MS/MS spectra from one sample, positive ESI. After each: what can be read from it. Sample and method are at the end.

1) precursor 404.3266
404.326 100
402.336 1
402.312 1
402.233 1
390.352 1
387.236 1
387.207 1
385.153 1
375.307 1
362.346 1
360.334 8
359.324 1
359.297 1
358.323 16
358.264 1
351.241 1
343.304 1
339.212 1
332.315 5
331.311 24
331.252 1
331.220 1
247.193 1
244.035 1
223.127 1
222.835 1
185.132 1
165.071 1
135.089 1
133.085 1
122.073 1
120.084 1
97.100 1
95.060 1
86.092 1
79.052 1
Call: Tentative composition C24H42N3O2+. This scan alone may not settle the call. RT = 6.4 min

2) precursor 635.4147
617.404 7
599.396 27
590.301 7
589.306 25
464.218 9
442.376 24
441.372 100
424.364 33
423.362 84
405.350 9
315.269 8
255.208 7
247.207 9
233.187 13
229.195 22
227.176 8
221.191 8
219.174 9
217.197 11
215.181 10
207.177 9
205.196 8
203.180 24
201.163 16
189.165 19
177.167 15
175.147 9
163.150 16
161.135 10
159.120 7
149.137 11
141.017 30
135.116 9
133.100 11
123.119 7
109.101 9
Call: Tentative composition C36H59O9+. This scan alone may not settle the call. RT = 6.4 min.
Annotated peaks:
- 617.404 C36H57O8+ loss of H2O
- 599.396 C36H55O7+ loss of 2 H2O
- 441.372 C30H49O2+ loss of C6H10O7
- 423.362 C30H47O+
- 405.350 C30H45+
- 315.269 C22H35O+
- 229.195 C17H25+
- 219.174 C15H23O+
- 205.196 C15H25+
- 201.163 C15H21+
- 135.116 C10H15+
- 133.100 C10H13+
- 109.101 C8H13+

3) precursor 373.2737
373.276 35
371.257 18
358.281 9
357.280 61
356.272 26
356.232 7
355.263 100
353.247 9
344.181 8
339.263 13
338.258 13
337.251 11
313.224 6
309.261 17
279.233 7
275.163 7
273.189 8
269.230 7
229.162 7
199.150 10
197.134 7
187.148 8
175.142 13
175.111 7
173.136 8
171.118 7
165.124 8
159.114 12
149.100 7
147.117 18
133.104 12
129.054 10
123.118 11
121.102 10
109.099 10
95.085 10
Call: The ion is C24H37O3+. RT = 6.4 min

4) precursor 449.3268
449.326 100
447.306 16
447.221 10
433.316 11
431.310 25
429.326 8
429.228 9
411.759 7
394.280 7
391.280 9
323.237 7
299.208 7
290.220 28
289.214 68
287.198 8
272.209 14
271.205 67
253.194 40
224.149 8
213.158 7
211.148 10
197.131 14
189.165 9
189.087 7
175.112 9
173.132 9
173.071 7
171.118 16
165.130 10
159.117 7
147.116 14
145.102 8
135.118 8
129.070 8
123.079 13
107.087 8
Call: Tentative composition C27H45O5+. RT = 6.3 min

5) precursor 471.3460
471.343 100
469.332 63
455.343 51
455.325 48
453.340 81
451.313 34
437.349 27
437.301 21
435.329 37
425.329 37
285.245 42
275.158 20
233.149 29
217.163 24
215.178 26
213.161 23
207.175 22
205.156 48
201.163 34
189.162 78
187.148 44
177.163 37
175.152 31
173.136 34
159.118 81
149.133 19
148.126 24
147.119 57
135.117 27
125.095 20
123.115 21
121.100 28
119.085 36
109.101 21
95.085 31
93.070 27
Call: Small ions: 149.133 C11H17+, 135.117 C10H15+, 109.101 C8H13+, 95.085 C7H11+, 93.070 C7H9+. RT = 6.4 min

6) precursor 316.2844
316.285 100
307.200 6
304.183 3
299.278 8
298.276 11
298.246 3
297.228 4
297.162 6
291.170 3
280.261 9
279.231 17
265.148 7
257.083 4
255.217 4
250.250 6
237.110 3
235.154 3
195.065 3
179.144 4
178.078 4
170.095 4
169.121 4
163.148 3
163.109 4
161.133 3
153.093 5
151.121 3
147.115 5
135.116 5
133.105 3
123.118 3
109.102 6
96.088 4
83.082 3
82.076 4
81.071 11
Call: Tentative composition C18H38NO3+. RT = 6.3 min

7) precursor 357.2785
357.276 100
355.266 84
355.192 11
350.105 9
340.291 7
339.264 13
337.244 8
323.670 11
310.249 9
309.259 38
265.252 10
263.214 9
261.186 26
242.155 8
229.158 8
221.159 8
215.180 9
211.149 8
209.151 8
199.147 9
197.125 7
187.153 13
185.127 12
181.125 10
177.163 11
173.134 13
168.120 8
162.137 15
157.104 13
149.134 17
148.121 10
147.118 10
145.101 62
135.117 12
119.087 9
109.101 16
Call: Small ions: 145.101 C11H13+, 135.117 C10H15+, 109.101 C8H13+. RT = 6.3 min

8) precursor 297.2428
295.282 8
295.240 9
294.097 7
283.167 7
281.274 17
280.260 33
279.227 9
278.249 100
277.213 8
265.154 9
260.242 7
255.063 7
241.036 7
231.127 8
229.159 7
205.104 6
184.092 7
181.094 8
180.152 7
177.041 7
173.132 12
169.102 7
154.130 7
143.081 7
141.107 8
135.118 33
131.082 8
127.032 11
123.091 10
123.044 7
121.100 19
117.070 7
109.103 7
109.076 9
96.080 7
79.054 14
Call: Tentative composition C18H33O3+. Much of the strong signal is not assigned to this ion. RT = 6.3 min

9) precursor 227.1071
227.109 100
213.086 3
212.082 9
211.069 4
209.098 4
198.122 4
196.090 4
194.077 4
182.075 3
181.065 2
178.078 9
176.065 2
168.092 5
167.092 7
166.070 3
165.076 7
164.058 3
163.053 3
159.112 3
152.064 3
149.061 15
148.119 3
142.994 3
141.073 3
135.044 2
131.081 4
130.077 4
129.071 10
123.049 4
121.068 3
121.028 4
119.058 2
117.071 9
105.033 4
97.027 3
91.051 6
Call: Mass differences fit C2H6O to 181.065. RT = 6.3 min

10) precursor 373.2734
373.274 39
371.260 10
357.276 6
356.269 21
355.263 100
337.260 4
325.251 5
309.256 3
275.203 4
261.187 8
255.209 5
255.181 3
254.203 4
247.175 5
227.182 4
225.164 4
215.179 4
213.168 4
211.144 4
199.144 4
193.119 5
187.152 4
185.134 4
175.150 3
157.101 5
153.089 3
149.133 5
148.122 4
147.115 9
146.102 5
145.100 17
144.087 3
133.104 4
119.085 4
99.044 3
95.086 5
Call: Ion C24H37O3+, likely [M+H]+ of C24H36O3; structure open. Likely class: Steroids and steroid derivatives. RT = 6.4 min.
Annotated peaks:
- 373.274 C24H37O3+ precursor
- 355.263 C24H35O2+ loss of H2O
- 325.251 C23H33O+ loss of CH4O2
- 215.179 C16H23+ loss of C8H14O3
- 157.101 C12H13+
- 145.100 C11H13+
- 95.086 C7H11+

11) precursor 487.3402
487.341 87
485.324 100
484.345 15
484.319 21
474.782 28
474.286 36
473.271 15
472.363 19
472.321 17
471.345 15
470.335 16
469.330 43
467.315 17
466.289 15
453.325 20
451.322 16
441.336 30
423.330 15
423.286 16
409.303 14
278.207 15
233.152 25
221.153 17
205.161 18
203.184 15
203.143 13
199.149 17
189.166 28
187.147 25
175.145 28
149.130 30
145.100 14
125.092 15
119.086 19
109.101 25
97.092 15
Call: Tentative composition C30H47O5+. RT = 6.3 min

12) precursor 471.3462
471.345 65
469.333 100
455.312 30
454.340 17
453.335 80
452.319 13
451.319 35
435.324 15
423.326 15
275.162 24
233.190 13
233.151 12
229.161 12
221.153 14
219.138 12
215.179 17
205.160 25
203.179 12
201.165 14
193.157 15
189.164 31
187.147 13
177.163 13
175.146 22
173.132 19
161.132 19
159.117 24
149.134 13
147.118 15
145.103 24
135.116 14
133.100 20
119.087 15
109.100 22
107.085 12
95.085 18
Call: Ion C30H47O4+, likely [M+H]+ of C30H46O4; structure open. RT = 6.3 min

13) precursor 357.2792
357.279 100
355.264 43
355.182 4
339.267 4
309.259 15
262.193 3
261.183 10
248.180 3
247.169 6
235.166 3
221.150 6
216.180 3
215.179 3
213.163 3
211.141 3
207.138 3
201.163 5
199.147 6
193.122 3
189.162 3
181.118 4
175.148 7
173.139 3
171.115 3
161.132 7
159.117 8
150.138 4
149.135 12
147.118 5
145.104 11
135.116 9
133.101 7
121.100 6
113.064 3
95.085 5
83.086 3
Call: The ion is C24H37O2+. RT = 6.3 min

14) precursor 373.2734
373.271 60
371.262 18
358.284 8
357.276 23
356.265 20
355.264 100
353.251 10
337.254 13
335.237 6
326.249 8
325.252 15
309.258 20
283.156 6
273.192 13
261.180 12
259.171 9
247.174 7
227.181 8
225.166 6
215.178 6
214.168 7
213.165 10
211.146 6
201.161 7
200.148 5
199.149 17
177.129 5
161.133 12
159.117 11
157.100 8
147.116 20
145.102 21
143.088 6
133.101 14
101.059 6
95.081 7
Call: Mass differences fit CH2O2 + H2O to 309.258. Tentative formulas, best first: C24H37O3+ 0.95. Under C24H37O3+: peaks explained: 355.264 C24H35O2+, 325.252 C23H33O+, 309.258 C23H33+, 199.149 C15H19+, 161.133 C12H17+, 159.117 C12H15+, 147.116 C11H15+, 145.102 C11H13+, 133.101 C10H13+, 101.059 C5H9O2+. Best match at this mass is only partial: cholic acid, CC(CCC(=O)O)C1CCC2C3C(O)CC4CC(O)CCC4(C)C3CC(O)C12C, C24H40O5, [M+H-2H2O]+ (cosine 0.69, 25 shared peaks). RT = 6.4 min

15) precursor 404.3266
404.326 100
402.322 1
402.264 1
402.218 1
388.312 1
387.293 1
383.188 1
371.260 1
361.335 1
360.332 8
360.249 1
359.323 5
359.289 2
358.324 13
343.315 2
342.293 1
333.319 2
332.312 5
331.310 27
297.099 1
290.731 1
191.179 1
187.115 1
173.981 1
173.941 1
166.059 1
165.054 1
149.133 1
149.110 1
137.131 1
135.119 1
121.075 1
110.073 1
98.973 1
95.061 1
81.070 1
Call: Tentative composition C24H42N3O2+. This scan alone may not settle the call. RT = 6.4 min

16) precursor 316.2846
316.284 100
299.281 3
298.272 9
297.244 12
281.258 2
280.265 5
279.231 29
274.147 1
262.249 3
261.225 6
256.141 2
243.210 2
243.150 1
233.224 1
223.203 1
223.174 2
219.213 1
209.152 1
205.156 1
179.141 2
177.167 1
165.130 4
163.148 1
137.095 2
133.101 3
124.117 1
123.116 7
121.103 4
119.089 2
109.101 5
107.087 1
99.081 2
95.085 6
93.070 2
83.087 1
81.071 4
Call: The ion is C18H38NO3+. RT = 6.3 min

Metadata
Source: Mus musculus
Instrument: maXis
Preparation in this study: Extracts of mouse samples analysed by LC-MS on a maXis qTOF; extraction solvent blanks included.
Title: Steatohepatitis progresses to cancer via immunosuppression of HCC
